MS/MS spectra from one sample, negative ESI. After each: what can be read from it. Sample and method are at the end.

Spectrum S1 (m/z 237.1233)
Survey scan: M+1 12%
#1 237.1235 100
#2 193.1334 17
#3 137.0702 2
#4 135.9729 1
Best ion formula, uncertain: C12H17N2O3-. A better scan would help confirm this. Retention 22.3 min. Collision energy 35.

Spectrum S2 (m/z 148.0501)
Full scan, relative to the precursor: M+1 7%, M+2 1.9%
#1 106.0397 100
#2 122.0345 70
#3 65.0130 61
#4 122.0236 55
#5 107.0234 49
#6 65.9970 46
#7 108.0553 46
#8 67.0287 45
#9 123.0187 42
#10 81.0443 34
Best ion formula, uncertain: C7H6N3O-. This spectrum alone may not be enough to confirm it. Some main peaks are unassigned, so the spectrum may be mixed. Retention 21.9 min. Collision energy 35.

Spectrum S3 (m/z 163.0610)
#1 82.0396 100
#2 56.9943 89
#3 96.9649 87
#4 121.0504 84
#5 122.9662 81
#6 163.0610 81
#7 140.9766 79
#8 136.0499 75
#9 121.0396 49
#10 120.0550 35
Best ion formula, uncertain: C7H7N4O-. This spectrum alone may not be enough to confirm it. Some main peaks are unassigned, so the spectrum may be mixed. The spectrum may be mixed. Retention 21.8 min. Collision energy 35.

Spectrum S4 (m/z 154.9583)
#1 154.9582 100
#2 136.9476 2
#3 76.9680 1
Reads as inorganic or metal-containing ion. A better scan would help confirm this. Confidence 0.78. Retention 21.8 min. Collision energy 35.

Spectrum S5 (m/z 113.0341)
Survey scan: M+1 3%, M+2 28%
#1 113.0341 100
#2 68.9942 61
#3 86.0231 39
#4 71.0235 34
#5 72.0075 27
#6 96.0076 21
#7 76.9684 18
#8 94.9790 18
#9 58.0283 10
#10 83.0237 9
Precursor loses NH3 to 96.0076, HCN to 86.0231, CH2O to 83.0237, C2H2O to 71.0235. Formula: undetermined. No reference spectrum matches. Retention 22.2 min. Collision energy 35.

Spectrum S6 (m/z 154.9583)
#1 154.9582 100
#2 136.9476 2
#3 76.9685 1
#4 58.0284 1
Reads as inorganic or metal-containing ion. A better scan would help confirm this. Confidence 0.78. Retention 22.3 min. Collision energy 35.

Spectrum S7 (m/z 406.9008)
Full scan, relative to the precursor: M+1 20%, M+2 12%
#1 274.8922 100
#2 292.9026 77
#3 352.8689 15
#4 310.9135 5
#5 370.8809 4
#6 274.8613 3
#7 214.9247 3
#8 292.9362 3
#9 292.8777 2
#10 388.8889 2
Reads as inorganic or metal-containing ion. Confidence 0.80. Retention 22.0 min. Collision energy 35.

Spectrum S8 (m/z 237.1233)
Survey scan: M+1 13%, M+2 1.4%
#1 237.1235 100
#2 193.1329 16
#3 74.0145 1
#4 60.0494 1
Best ion formula, uncertain: C12H17N2O3-. A better scan would help confirm this. Retention 21.9 min. Collision energy 35.

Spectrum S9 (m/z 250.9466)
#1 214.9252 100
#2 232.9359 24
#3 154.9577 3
Reads as inorganic or metal-containing ion. Confidence 0.80. Retention 21.7 min. Collision energy 35.

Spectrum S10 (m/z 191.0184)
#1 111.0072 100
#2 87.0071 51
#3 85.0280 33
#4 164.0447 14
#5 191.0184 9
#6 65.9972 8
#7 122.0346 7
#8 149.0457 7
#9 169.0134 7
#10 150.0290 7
The ion is C6H7O7-. A better scan would help confirm this. Some main peaks are unassigned, so the spectrum may be mixed. The spectrum may be mixed. Retention 22.0 min. Collision energy 35.

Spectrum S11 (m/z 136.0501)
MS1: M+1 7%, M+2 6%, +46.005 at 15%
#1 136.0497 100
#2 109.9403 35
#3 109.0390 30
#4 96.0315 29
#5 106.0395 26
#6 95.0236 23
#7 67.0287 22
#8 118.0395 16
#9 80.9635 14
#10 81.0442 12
Precursor loses H2O to 118.0395, HCN to 109.0390, CH2O to 106.0395. Formula: undetermined. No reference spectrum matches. Retention 21.7 min. Collision energy 35.

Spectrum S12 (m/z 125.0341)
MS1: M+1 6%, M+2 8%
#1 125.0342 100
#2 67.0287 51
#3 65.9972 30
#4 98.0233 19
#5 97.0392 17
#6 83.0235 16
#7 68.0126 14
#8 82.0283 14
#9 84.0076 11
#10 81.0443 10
Precursor loses HCN to 98.0233, CO to 97.0392, C2H2O to 83.0235, HNCO to 82.0283. Formula: undetermined. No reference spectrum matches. Retention 22.0 min. Collision energy 35.

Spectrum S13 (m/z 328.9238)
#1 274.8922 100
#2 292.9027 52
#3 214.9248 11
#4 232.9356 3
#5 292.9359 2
Reads as inorganic or metal-containing ion. Confidence 0.80. Retention 22.0 min. Collision energy 35.

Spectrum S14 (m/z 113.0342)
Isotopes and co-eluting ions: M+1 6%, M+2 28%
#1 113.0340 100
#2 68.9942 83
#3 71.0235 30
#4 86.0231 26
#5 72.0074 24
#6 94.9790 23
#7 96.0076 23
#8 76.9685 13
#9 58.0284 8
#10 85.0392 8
Precursor loses NH3 to 96.0076, HCN to 86.0231, C2H2O to 71.0235. Formula: undetermined. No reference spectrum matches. Retention 21.8 min. Collision energy 35.

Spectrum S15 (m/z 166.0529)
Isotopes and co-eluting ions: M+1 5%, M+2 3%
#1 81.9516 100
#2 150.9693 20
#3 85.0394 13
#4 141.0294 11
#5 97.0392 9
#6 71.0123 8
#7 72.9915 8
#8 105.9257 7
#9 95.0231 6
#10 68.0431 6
Reads as inorganic or metal-containing ion. A better scan would help confirm this. Confidence 0.78. Retention 22.2 min. Collision energy 35.

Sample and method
Species: Mus musculus
Mass spectrometer: Thermo Q Exactive Orbitrap
Genotype: Akita (diabetic dam)
Method: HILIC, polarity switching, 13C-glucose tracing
Material: placenta
Run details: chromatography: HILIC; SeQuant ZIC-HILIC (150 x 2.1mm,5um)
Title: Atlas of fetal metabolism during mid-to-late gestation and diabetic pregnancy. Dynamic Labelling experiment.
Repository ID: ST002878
